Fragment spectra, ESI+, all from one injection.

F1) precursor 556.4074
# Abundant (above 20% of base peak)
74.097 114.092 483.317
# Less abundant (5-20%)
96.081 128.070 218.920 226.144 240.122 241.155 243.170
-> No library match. No formula scored well. Low-mass fragments fit 114.092 C6H12NO+, 96.081 C6H10N+, 74.097 C4H12N+. Observed at 3.5 min.

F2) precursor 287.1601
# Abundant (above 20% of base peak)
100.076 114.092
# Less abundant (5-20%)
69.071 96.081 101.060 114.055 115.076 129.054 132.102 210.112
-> Ion formula probably C13H23N2O5+. Observed at 3.6 min.
Fragment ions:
69.071: C5H9+
96.081: C6H10N+
100.076: C5H10NO+
101.060: C5H9O2+
114.055: C5H8NO2+
114.092: C6H12NO+
115.076: C6H11O2+
129.054: C6H9O3+
132.102: C6H14NO2+
210.112: C11H16NO3+ (C2H7NO2 lost)

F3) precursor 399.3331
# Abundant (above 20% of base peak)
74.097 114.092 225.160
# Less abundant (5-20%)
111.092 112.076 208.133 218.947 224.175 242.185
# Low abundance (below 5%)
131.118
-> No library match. Formula candidates: C21H43N4O3+ 0.17. Low-mass fragments fit 114.092 C6H12NO+, 112.076 C6H10NO+, 111.092 C6H11N2+, 74.097 C4H12N+. Observed at 3.6 min.

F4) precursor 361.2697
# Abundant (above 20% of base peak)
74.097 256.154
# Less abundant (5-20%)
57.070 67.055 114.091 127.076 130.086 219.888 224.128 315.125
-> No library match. No formula scored well. Low-mass fragments fit 130.086 C6H12NO2+, 127.076 C7H11O2+, 114.091 C6H12NO+, 74.097 C4H12N+, 57.070 C4H9+. Observed at 3.6 min.

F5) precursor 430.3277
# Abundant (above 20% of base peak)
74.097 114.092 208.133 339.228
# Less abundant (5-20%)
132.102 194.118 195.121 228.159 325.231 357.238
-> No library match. Formula candidates: C22H44N3O5+ 0.48. Low-mass fragments fit 132.102 C6H14NO2+, 114.092 C6H12NO+, 74.097 C4H12N+. Observed at 3.7 min.

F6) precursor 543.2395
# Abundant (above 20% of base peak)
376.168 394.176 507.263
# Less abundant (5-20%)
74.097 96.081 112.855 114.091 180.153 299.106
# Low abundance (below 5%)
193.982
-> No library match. No formula scored well. Precursor loses HCl to 507.263. Low-mass fragments fit 114.091 C6H12NO+, 96.081 C6H10N+, 74.097 C4H12N+. Observed at 3.8 min.

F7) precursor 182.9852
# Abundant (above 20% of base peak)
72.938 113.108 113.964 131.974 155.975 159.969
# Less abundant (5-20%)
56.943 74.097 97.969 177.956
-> Likely inorganic or metal-containing ion. Observed at 3.9 min.

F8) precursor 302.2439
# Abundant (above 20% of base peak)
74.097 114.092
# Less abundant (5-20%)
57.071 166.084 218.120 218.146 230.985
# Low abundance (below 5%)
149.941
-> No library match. Formula candidates: C15H32N3O3+ 0.52. Top candidate: [M+H]+ of C15H31N3O3. Under C15H32N3O3+: fragments: 114.092 C6H12NO+, 74.097 C4H12N+, 57.071 C4H9+. Observed at 3.9 min.

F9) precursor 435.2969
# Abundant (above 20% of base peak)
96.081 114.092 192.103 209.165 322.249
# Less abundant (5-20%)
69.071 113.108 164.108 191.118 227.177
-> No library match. Formula candidates: C23H39N4O4+ 0.63. Top candidate: [M+H]+ of C23H38N4O4. Under C23H39N4O4+: main product ions: 227.177 C12H23N2O2+, 209.165 C12H21N2O+, 192.103 C11H14NO2+, 191.118 C11H15N2O+, 164.108 C10H14NO+, 114.092 C6H12NO+, 113.108 C6H13N2+, 96.081 C6H10N+, 69.071 C5H9+. Observed at 3.9 min.

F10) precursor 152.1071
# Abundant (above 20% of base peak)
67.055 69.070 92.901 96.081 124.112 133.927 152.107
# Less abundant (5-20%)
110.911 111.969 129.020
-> The ion is C9H14NO+. Observed at 4.0 min.
Fragment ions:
67.055: C5H7+ (C4H7NO lost)
69.070: C5H9+ (C4H5NO lost)
96.081: C6H10N+ (C3H4O lost)
124.112: C8H14N+ (CO lost)
152.107: C9H14NO+ (precursor)

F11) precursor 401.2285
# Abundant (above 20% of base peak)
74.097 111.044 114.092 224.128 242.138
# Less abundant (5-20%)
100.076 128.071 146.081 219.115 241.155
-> C19H33N2O7+; most likely C19H32N2O7 as [M+H]+. No structure assigned. Observed at 4.0 min.
Fragment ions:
74.097: C4H12N+
100.076: C5H10NO+
111.044: C6H7O2+
114.092: C6H12NO+
128.071: C6H10NO2+
146.081: C6H12NO3+
224.128: C12H18NO3+
241.155: C12H21N2O3+
242.138: C12H20NO4+

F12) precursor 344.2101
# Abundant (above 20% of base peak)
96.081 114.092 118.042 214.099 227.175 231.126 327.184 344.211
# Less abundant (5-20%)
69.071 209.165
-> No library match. Formula candidates: C17H31ClN3O2+ 0.31. Precursor loses NH3 to 327.184. Low-mass fragments fit 114.092 C6H12NO+, 96.081 C6H10N+. Observed at 4.1 min.

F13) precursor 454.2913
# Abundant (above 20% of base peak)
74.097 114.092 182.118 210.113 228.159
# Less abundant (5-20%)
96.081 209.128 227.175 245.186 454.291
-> C23H40N3O6+; most likely C23H39N3O6 as [M+H]+. No structure assigned. Observed at 4.2 min.
Fragment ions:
74.097: C4H12N+
96.081: C6H10N+
114.092: C6H12NO+
182.118: C10H16NO2+
210.113: C11H16NO3+
227.175: C12H23N2O2+
228.159: C12H22NO3+
245.186: C12H25N2O3+
454.291: C23H40N3O6+ (precursor)
Chance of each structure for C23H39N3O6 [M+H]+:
CC1CC(=O)N(CCCCCC(=O)NCCCCCC(=O)NCCCCCC(=O)O)C1=O (in silico): 11%
other: 89%

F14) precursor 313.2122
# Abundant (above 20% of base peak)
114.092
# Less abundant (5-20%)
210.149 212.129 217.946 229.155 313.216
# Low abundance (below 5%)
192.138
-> C16H29N2O4+; most likely C16H28N2O4 as [M+H]+. No structure assigned. Observed at 4.2 min.
Fragment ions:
114.092: C6H12NO+
210.149: C12H20NO2+
212.129: C11H18NO3+
229.155: C11H21N2O3+ (C5H8O lost)
313.216: C16H29N2O4+ (precursor)
Chance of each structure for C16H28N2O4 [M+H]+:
CC(C)CC(=O)NCCCCCC(=O)N1CCCC1C(=O)O (in silico): 10%
other: 90%

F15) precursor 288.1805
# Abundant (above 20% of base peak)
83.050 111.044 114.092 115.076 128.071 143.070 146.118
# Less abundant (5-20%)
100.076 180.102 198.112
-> C14H26NO5+; most likely C14H25NO5 as [M+H]+. No structure assigned. Class: Fatty Acyls. Observed at 4.3 min.
Fragment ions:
83.050: C5H7O+
100.076: C5H10NO+
111.044: C6H7O2+
114.092: C6H12NO+
115.076: C6H11O2+
128.071: C6H10NO2+
143.070: C7H11O3+
146.118: C7H16NO2+
198.112: C10H16NO3+ (C4H10O2 lost)

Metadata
Source given for the study: environmental samples
Acquired on: Q Exactive
Study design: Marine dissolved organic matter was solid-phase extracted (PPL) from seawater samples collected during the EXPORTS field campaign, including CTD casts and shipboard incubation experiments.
Setting: shipboard incubation experiment
Material: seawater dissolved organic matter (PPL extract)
Method: LC-MS/MS positive mode, Q Exactive
Dataset: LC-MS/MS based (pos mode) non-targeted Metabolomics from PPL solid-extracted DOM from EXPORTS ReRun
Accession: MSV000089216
